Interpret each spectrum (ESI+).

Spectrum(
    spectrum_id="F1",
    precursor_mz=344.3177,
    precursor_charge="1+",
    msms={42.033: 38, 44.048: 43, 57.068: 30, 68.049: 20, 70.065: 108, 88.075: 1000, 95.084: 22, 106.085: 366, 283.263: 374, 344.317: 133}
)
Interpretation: [M+H]+ of C20H41NO3; a weak lead is N,N-bis(2-hydroxyethyl)hexadecanamide, CCCCCCCCCCCCCCCC(=O)N(CCO)CCO or something close to it. Likely class: Fatty Acyls. Estimated probability 0.65. Observed at 7.5 min.
Fragment ions: 344.317 C20H42NO3+ precursor; 106.085 C4H12NO2+; 88.075 C4H10NO+; 70.065 C4H8N+; 44.048 C2H6N+
Structure candidates for C20H41NO3 [M+H]+, most likely first: N,N-bis(2-hydroxyethyl)hexadecanamide, CCCCCCCCCCCCCCCC(=O)N(CCO)CCO: 0.65; 2-(2-hydroxyethylamino)ethyl hexadecanoate, CCCCCCCCCCCCCCCC(=O)OCCNCCO (in silico): 0.04; not listed: 0.31

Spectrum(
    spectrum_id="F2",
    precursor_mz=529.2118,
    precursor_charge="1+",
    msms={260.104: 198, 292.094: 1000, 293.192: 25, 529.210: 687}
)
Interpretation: Tentatively Asperphenamate, O=C(NC(COC(=O)C(Cc1ccccc1)NC(=O)c1ccccc1)Cc1ccccc1)c1ccccc1 (C32H30N2O4, [M+Na]+). Likely class: Carboxylic acids and derivatives. Estimated probability 0.66. Observed at 7.5 min.
Fragment ions: 529.210 C32H30N2NaO4+ precursor; 260.104 C16H15NNaO+
Structure candidates for C32H30N2O4 [M+Na]+, most likely first: Asperphenamate, O=C(NC(COC(=O)C(Cc1ccccc1)NC(=O)c1ccccc1)Cc1ccccc1)c1ccccc1: 0.66; Aurantiamide benzoate, O=C(NC(Cc1ccccc1)C(=O)NC(COC(=O)c1ccccc1)Cc1ccccc1)c1ccccc1: 0.04; not listed: 0.30

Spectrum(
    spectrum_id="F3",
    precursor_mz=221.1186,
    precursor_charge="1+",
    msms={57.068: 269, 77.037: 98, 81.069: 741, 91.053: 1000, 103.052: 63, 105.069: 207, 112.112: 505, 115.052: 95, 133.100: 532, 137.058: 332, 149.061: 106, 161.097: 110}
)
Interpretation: Ion C13H17O3+, likely [M+H]+ of C13H16O3; structure open. Estimated probability 0.80. Observed at 7.6 min.
Fragment ions: 137.058 C8H9O2+ loss of C5H8O; 133.100 C10H13+ loss of C3H4O3; 105.069 C8H9+; 91.053 C7H7+; 81.069 C6H9+; 77.037 C6H5+

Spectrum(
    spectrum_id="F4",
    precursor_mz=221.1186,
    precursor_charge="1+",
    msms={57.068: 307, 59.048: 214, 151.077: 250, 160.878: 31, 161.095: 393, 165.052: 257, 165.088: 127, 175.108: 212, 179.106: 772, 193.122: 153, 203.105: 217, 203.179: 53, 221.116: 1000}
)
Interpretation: Ion formula C13H17O3+; adduct and structure open. This scan alone may not settle the call. Estimated probability 0.98. Observed at 7.6 min.
Fragment ions: 221.116 C13H17O3+ precursor; 203.105 C13H15O2+ loss of H2O; 193.122 C12H17O2+ loss of CO; 179.106 C11H15O2+ loss of C2H2O; 161.095 C11H13O+ loss of C2H4O2; 59.048 C3H7O+

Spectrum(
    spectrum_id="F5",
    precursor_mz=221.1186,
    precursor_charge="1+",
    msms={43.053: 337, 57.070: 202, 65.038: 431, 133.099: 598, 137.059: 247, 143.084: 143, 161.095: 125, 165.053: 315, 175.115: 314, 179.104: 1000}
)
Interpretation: Ion formula C13H17O3+; adduct and structure open. Some main peaks are unassigned, so the spectrum may be mixed. Observed at 7.6 min.

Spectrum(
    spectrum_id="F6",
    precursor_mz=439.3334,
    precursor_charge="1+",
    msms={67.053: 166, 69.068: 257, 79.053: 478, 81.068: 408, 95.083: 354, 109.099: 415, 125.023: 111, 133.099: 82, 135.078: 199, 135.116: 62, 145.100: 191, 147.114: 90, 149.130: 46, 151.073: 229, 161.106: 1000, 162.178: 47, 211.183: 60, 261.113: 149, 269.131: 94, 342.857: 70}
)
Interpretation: Ion formula C28H43N2O2+; adduct and structure open. This scan alone may not settle the call. Some main peaks are unassigned, so the spectrum may be mixed. Observed at 7.3 min.

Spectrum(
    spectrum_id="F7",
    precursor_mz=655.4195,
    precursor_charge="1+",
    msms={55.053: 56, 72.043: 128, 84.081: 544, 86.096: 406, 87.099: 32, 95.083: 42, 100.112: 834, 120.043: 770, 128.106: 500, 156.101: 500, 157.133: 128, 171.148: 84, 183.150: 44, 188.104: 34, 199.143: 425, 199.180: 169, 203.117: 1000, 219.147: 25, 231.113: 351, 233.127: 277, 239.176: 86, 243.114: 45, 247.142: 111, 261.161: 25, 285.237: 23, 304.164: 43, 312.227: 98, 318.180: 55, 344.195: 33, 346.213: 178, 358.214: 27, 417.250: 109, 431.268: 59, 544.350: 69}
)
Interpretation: [M+H]+ of C35H54N6O6; a weak lead is CCC(C)C1NC(=O)C(CC(C)C)NC(=O)C(C)NC(=O)C(CC(C)C)N(C)C(=O)C2CCCCN2C(=O)c2ccccc2NC1=O or something close to it. Estimated probability 0.52. Observed at 7.6 min.
Fragment ions: 544.350 C34H46N3O3+; 431.268 C28H35N2O2+; 417.250 C27H33N2O2+; 318.180 C17H24N3O3+; 312.227 C16H30N3O3+; 304.164 C16H22N3O3+; 247.142 C14H19N2O2+; 233.127 C13H17N2O2+; 203.117 C12H15N2O+; 199.180 C11H23N2O+; 199.143 C10H19N2O2+; 171.148 C9H19N2O+; 157.133 C8H17N2O+; 156.101 C8H14NO2+; 128.106 C7H14NO+; 120.043 C7H6NO+; 100.112 C6H14N+; 86.096 C5H12N+; 84.081 C5H10N+; 72.043 C3H6NO+
Structure candidates for C35H54N6O6 [M+H]+, most likely first: CCC(C)C1NC(=O)C(CC(C)C)NC(=O)C(C)NC(=O)C(CC(C)C)N(C)C(=O)C2CCCCN2C(=O)c2ccccc2NC1=O: 0.41; not listed: 0.59

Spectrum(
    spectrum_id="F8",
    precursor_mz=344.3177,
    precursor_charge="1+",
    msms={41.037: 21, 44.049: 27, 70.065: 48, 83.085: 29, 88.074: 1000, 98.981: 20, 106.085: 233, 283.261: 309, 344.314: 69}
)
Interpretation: [M+H]+ of C20H41NO3; a weak lead is N,N-bis(2-hydroxyethyl)hexadecanamide, CCCCCCCCCCCCCCCC(=O)N(CCO)CCO or something close to it. Likely class: Fatty Acyls. Estimated probability 0.65. Observed at 7.5 min.
Fragment ions: 344.314 C20H42NO3+ precursor; 283.261 C18H35O2+ loss of C2H7NO; 106.085 C4H12NO2+; 88.074 C4H10NO+; 70.065 C4H8N+
Structure candidates for C20H41NO3 [M+H]+, most likely first: N,N-bis(2-hydroxyethyl)hexadecanamide, CCCCCCCCCCCCCCCC(=O)N(CCO)CCO: 0.65; 2-(2-hydroxyethylamino)ethyl hexadecanoate, CCCCCCCCCCCCCCCC(=O)OCCNCCO (in silico): 0.04; not listed: 0.31

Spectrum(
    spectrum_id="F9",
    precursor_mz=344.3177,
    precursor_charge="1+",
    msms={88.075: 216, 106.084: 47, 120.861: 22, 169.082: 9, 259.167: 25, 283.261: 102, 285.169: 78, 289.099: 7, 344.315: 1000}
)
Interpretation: [M+H]+ of C20H41NO3; a weak lead is N,N-bis(2-hydroxyethyl)hexadecanamide, CCCCCCCCCCCCCCCC(=O)N(CCO)CCO or something close to it. Likely class: Fatty Acyls. This scan alone may not settle the call. Estimated probability 0.60. Observed at 7.5 min.
Fragment ions: 344.315 C20H42NO3+ precursor; 283.261 C18H35O2+ loss of C2H7NO; 88.075 C4H10NO+
Structure candidates for C20H41NO3 [M+H]+, most likely first: N,N-bis(2-hydroxyethyl)hexadecanamide, CCCCCCCCCCCCCCCC(=O)N(CCO)CCO: 0.60; 2-(2-hydroxyethylamino)ethyl hexadecanoate, CCCCCCCCCCCCCCCC(=O)OCCNCCO (in silico): 0.04; not listed: 0.36

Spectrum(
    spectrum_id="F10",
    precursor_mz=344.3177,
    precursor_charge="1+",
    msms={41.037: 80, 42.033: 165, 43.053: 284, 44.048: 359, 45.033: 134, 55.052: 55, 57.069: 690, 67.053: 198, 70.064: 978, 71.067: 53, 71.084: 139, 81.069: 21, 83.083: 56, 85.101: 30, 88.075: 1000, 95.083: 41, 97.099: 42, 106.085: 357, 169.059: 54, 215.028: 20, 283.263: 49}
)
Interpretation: [M+H]+ of C20H41NO3; a weak lead is N,N-bis(2-hydroxyethyl)hexadecanamide, CCCCCCCCCCCCCCCC(=O)N(CCO)CCO or something close to it. Likely class: Fatty Acyls. Estimated probability 0.61. Observed at 7.5 min.
Fragment ions: 106.085 C4H12NO2+; 88.075 C4H10NO+; 71.084 C5H11+; 70.064 C4H8N+; 57.069 C4H9+; 45.033 C2H5O+; 44.048 C2H6N+; 43.053 C3H7+; 42.033 C2H4N+; 41.037 C3H5+
Structure candidates for C20H41NO3 [M+H]+, most likely first: N,N-bis(2-hydroxyethyl)hexadecanamide, CCCCCCCCCCCCCCCC(=O)N(CCO)CCO: 0.61; not listed: 0.39

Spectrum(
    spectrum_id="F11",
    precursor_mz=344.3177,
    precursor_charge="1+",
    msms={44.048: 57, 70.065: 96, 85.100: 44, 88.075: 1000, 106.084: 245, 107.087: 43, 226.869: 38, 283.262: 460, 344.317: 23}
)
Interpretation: [M+H]+ of C20H41NO3; a weak lead is N,N-bis(2-hydroxyethyl)hexadecanamide, CCCCCCCCCCCCCCCC(=O)N(CCO)CCO or something close to it. Estimated probability 0.65. Observed at 7.5 min.
Fragment ions: 344.317 C20H42NO3+ precursor; 283.262 C18H35O2+ loss of C2H7NO; 88.075 C4H10NO+; 85.100 C6H13+; 70.065 C4H8N+
Structure candidates for C20H41NO3 [M+H]+, most likely first: N,N-bis(2-hydroxyethyl)hexadecanamide, CCCCCCCCCCCCCCCC(=O)N(CCO)CCO: 0.65; 2-(2-hydroxyethylamino)ethyl hexadecanoate, CCCCCCCCCCCCCCCC(=O)OCCNCCO (in silico): 0.04; not listed: 0.31

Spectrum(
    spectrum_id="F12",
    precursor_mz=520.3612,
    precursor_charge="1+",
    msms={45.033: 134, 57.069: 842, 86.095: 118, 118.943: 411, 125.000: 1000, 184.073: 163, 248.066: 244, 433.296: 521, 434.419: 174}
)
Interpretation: Tentative composition C28H51NNaO6+. Another ion of the same compound would help confirm this. Observed at 7.3 min.

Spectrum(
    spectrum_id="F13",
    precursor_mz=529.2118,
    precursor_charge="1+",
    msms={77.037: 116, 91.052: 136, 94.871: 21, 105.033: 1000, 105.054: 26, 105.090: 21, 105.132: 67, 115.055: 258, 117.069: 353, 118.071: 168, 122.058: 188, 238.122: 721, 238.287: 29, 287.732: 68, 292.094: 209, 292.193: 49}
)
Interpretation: Tentatively Asperphenamate, O=C(NC(COC(=O)C(Cc1ccccc1)NC(=O)c1ccccc1)Cc1ccccc1)c1ccccc1 (C32H30N2O4, [M+Na]+). Likely class: Carboxylic acids and derivatives. Estimated probability 0.65. Observed at 7.5 min.
Fragment ions: 238.122 C16H16NO+; 122.058 C5H9NNaO+; 117.069 C9H9+; 105.033 C7H5O+; 77.037 C6H5+
Structure candidates for C32H30N2O4 [M+Na]+, most likely first: Asperphenamate, O=C(NC(COC(=O)C(Cc1ccccc1)NC(=O)c1ccccc1)Cc1ccccc1)c1ccccc1: 0.65; not listed: 0.35

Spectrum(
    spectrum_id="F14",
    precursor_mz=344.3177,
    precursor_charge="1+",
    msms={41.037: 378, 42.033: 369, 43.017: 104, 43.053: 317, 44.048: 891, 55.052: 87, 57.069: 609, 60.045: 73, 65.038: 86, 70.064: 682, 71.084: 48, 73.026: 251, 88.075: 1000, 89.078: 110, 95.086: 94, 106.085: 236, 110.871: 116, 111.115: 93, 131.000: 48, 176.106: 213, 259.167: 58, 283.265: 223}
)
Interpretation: [M+H]+ of C20H41NO3; a weak lead is N,N-bis(2-hydroxyethyl)hexadecanamide, CCCCCCCCCCCCCCCC(=O)N(CCO)CCO or something close to it. Likely class: Fatty Acyls. Estimated probability 0.58. Observed at 7.5 min.
Fragment ions: 111.115 C8H15+; 88.075 C4H10NO+; 71.084 C5H11+; 70.064 C4H8N+; 65.038 C5H5+; 57.069 C4H9+; 44.048 C2H6N+; 43.053 C3H7+; 43.017 C2H3O+; 42.033 C2H4N+
Structure candidates for C20H41NO3 [M+H]+, most likely first: N,N-bis(2-hydroxyethyl)hexadecanamide, CCCCCCCCCCCCCCCC(=O)N(CCO)CCO: 0.58; not listed: 0.42

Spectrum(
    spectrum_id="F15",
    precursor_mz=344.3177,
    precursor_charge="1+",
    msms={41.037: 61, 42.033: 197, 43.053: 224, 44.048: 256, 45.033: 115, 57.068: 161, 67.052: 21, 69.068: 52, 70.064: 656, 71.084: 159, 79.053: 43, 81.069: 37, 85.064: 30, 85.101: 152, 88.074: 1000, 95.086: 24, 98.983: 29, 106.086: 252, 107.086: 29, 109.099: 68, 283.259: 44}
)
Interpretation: [M+H]+ of C20H41NO3; a weak lead is N,N-bis(2-hydroxyethyl)hexadecanamide, CCCCCCCCCCCCCCCC(=O)N(CCO)CCO or something close to it. Likely class: Fatty Acyls. Estimated probability 0.60. Observed at 7.5 min.
Fragment ions: 106.086 C4H12NO2+; 88.074 C4H10NO+; 85.101 C6H13+; 79.053 C6H7+; 71.084 C5H11+; 70.064 C4H8N+; 45.033 C2H5O+; 44.048 C2H6N+; 43.053 C3H7+; 42.033 C2H4N+
Structure candidates for C20H41NO3 [M+H]+, most likely first: N,N-bis(2-hydroxyethyl)hexadecanamide, CCCCCCCCCCCCCCCC(=O)N(CCO)CCO: 0.60; not listed: 0.40

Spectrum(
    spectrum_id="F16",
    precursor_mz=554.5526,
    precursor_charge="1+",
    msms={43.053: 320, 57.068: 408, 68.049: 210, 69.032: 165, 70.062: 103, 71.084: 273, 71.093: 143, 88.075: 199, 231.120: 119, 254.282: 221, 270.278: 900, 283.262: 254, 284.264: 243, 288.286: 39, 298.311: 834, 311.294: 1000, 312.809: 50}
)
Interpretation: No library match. No formula scored well. Fragments with one fitting formula: 88.075 C4H10NO+, 71.084 C5H11+, 68.049 C4H6N+. Observed at 7.4 min.

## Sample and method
Organism: Aspergillus christenseniae
Mass spectrometer: 6545 Q-TOF LC/MS
Strain: IBT 22043
Setting: agar plate screening
Medium: malt extract autolysate agar
Title: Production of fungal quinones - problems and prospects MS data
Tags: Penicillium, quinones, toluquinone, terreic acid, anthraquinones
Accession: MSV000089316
